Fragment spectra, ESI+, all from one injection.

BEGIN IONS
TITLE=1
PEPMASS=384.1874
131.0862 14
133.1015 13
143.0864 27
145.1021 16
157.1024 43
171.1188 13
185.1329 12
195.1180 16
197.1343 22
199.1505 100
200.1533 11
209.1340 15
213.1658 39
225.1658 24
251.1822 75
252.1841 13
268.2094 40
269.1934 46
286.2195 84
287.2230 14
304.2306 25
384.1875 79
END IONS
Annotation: C19H30NO5S+; most likely C19H29NO5S as [M+H]+. No structure assigned. Class: Steroids and steroid derivatives. It comes off at 162 s.

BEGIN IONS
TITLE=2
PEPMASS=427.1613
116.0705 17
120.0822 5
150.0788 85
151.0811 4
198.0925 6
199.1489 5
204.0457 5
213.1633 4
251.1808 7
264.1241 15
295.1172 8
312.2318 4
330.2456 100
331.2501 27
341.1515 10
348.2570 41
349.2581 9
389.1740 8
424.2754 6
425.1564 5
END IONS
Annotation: Best ion formula, uncertain: C16H23N6O8+. A better scan would help confirm this. Much of the strong signal is not assigned to this ion. It comes off at 163 s.

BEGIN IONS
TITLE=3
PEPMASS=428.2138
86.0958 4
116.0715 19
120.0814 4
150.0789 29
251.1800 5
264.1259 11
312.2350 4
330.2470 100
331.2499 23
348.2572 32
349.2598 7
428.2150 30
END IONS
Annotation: Losses from the precursor: SO3 to 348.2572. By mass alone: 116.0715 C5H10NO2+. It comes off at 164 s.

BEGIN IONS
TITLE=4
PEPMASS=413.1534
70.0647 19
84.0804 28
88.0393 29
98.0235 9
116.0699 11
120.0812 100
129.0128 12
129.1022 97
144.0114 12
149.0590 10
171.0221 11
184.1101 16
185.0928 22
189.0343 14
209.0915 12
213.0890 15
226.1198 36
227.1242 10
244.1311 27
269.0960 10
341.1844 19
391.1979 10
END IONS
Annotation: Formula candidates: C22H25N2O4S+ (score 0.08, explains 97%). By mass alone: 88.0393 C3H6NO2+, 84.0804 C5H10N+, 70.0647 C4H8N+. Commonly read as 84.0804 (lysine or pipecolate immonium), 70.0647 (proline immonium), though other structures fit. It comes off at 167 s.

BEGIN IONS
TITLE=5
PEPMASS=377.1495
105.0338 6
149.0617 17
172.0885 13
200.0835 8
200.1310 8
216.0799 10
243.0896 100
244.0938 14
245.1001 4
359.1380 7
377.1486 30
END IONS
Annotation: [M+H]+ of C17H20N4O6, probably Riboflavin, Cc1cc2nc3c(=O)[nH]c(=O)nc-3n(CC(O)C(O)C(O)CO)c2cc1C. Class: Pteridines and derivatives. It comes off at 169 s.
Structure candidates for C17H20N4O6 [M+H]+, most likely first: 71% Riboflavin, Cc1cc2nc3c(=O)[nH]c(=O)nc-3n(CC(O)C(O)C(O)CO)c2cc1C; 6% Cc1cc2nc(-c3nnco3)c(=O)n(CC(O)C(O)C(O)CO)c2cc1C; 5% Cc1cc2nc3[nH]c(=O)n(CC(O)C(O)C(O)CO)c(=O)c3nc2cc1C; 18% something else

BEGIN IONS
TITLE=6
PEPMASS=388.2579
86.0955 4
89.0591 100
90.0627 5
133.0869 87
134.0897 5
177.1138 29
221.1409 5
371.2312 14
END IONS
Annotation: [M+NH4]+ of C16H34O9, probably Octaethylene glycol, OCCOCCOCCOCCOCCOCCOCCOCCO. It comes off at 170 s.
Structure candidates for C16H34O9 [M+NH4]+, most likely first: 89% Octaethylene glycol, OCCOCCOCCOCCOCCOCCOCCOCCO; 11% something else

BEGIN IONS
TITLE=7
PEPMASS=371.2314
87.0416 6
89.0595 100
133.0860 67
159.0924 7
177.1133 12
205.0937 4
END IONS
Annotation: [M+H]+ of C16H34O9; a weak lead is Octaethylene glycol, OCCOCCOCCOCCOCCOCCOCCOCCO or something close to it. This ion alone may not settle the call. It comes off at 170 s.

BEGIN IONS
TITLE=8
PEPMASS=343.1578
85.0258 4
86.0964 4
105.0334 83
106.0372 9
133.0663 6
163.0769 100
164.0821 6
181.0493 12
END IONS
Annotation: Tentatively Di(propylene glycol) dibenzoate, CC(COCC(C)OC(=O)c1ccccc1)OC(=O)c1ccccc1 (C20H22O5, [M+H]+). Class: Benzene and substituted derivatives. It comes off at 173 s.
Structure candidates for C20H22O5 [M+H]+, most likely first: 58% Di(propylene glycol) dibenzoate, CC(COCC(C)OC(=O)c1ccccc1)OC(=O)c1ccccc1; 11% 2-(2-benzoyloxypropoxy)propyl benzoate, CC(COC(=O)c1ccccc1)OCC(C)OC(=O)c1ccccc1; 10% 3-(3-benzoyloxypropoxy)propyl benzoate, O=C(OCCCOCCCOC(=O)c1ccccc1)c1ccccc1; 9% 2-(1-benzoyloxypropan-2-yloxy)propyl benzoate, CC(COC(=O)c1ccccc1)OC(C)COC(=O)c1ccccc1; 12% something else

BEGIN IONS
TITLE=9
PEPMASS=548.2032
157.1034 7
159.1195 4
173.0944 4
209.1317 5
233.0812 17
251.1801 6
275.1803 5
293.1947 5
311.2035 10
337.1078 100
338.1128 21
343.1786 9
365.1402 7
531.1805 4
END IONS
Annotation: Formula candidates: C26H34N3O8S+ (score 0.17, explains 100%). It comes off at 174 s.

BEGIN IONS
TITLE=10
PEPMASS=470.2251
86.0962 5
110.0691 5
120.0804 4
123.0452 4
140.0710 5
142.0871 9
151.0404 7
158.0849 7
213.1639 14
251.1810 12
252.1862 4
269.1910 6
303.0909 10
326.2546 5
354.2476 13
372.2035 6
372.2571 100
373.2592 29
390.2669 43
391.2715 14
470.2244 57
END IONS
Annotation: Best ion formula, uncertain: C23H36NO7S+. It comes off at 177 s.

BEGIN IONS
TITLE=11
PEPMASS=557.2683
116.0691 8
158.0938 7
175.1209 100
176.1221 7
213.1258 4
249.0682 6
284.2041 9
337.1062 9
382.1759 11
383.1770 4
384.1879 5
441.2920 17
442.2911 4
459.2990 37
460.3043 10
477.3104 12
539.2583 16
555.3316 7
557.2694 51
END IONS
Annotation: Formula candidates: C30H41N2O6S+ (score 0.14, explains 93%). Losses from the precursor: H2O to 539.2583, SO3 to 477.3104. By mass alone: 116.0691 C5H10NO2+. It comes off at 179 s.

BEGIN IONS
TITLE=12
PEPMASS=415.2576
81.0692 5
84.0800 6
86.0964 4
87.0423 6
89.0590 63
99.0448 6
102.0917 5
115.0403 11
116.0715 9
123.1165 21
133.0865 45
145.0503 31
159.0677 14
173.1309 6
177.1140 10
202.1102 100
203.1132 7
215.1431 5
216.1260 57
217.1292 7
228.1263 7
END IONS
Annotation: The ion is C18H39O10+. Class: Organooxygen compounds. It comes off at 180 s.

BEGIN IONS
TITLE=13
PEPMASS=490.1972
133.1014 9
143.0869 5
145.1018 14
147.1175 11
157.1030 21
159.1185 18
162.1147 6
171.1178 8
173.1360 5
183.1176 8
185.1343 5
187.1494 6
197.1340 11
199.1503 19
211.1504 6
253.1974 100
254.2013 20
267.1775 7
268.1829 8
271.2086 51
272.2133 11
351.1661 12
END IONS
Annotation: Formula candidates: C21H32NO12+ (score 0.12, explains 97%). It comes off at 181 s.

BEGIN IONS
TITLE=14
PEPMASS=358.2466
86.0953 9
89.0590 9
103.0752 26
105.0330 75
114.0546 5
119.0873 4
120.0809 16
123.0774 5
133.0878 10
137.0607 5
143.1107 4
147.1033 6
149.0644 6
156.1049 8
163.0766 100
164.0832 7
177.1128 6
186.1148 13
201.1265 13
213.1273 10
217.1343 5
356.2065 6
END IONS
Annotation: Tentatively COCCOCCOCCOCCOCCOCCOCCO (C15H32O8, [M+NH4]+). A better scan would help confirm this. It comes off at 182 s.
Structure candidates for C15H32O8 [M+NH4]+, most likely first: 62% COCCOCCOCCOCCOCCOCCOCCO; 38% something else

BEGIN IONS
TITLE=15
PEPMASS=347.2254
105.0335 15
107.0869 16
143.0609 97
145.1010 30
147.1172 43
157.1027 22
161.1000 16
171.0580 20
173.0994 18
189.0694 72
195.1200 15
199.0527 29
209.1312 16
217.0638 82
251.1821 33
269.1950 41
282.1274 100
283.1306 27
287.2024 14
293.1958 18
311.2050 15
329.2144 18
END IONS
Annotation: Losses from the precursor: H2O to 329.2144, 2 H2O to 311.2050, C2H4O2 to 287.2024. By mass alone: 107.0869 C8H11+. It comes off at 183 s.

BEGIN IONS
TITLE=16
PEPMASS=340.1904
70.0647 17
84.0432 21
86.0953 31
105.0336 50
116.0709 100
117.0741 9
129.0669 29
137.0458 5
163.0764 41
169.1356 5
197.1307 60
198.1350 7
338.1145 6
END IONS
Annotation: C16H26N3O5+; most likely C16H25N3O5 as [M+H]+. No structure assigned. It comes off at 185 s.
Structure candidates for C16H25N3O5 [M+H]+, most likely first: 33% CCC(C)C(NC(=O)C1CCC(=O)N1)C(=O)N1CCCC1C(=O)O; 9% CC(C)CC(NC(=O)C1CCC(=O)N1)C(=O)N1CCCC1C(=O)O; 58% something else

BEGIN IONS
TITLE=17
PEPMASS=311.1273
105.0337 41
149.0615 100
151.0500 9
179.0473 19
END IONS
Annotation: Best ion formula, uncertain: C19H19O4+. A better scan would help confirm this. Much of the strong signal is not assigned to this ion. It comes off at 185 s.

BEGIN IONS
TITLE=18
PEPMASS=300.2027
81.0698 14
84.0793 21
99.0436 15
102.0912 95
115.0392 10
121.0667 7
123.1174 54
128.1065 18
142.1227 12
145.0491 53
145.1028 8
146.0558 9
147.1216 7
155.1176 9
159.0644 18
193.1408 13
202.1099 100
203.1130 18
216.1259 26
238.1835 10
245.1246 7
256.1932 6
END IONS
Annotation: Probably not a sample metabolite as such: magnesium adduct ion, MgC12H31NO4Na+. It comes off at 185 s.

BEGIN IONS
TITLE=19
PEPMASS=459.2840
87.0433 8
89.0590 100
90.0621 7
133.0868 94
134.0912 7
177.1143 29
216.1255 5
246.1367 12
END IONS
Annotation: [M+H]+ of C20H42O11, probably decaethylene glycol, OCCOCCOCCOCCOCCOCCOCCOCCOCCOCCO. Class: Organooxygen compounds. It comes off at 186 s.
Structure candidates for C20H42O11 [M+H]+, most likely first: 85% decaethylene glycol, OCCOCCOCCOCCOCCOCCOCCOCCOCCOCCO; 15% something else

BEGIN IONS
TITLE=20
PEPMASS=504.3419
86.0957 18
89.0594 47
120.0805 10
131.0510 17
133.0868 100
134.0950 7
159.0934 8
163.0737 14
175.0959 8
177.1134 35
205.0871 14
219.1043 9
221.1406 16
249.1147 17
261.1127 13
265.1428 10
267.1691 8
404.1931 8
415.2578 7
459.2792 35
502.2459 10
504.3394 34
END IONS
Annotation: Best ion formula, uncertain: C22H50NO11+. It comes off at 187 s.
Structure candidates for C22H46O11 [M+NH4]+, most likely first: 30% CCOCCOCCOCCOCCOCCOCCOCCOCCOCCOCCO; 70% something else

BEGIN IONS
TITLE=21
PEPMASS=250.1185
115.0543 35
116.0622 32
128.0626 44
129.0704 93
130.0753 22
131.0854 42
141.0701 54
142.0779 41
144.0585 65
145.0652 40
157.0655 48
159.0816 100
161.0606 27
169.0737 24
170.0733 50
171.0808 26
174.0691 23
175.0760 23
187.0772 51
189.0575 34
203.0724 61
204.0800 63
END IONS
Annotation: Best ion formula, uncertain: C14H17O4+. What was isolated is the M+1 isotope of that ion. It comes off at 189 s.

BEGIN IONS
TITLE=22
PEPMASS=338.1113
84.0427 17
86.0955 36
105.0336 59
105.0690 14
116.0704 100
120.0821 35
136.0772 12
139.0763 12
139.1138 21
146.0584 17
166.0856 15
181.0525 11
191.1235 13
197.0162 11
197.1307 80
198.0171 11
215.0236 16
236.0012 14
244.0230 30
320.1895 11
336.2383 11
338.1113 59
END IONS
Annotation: By mass alone: 116.0704 C5H10NO2+, 86.0955 C5H12N+. Commonly read as 86.0955 (leucine or isoleucine immonium), though other structures fit. It comes off at 190 s.

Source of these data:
Species: Homo sapiens
Mass spectrometer: maXis
Study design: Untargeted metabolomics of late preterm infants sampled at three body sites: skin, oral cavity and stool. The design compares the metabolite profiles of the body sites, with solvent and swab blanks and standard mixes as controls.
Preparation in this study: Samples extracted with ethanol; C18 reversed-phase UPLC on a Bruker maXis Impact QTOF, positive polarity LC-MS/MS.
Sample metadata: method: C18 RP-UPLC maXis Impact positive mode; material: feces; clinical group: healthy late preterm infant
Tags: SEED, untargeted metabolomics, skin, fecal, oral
